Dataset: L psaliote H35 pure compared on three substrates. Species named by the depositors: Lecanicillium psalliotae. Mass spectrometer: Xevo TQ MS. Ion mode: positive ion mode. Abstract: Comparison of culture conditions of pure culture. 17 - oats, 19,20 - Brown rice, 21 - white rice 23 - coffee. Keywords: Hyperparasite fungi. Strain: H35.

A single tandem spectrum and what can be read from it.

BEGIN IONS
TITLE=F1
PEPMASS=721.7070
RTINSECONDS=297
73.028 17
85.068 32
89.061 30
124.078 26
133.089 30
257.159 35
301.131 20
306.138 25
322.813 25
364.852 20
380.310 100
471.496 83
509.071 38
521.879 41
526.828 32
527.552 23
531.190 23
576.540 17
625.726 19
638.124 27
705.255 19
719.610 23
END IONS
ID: By mass alone: 89.061 C4H9O2+, 73.028 C3H5O2+. Often a marker: 89.061 (polyethylene glycol unit); isomers are possible.
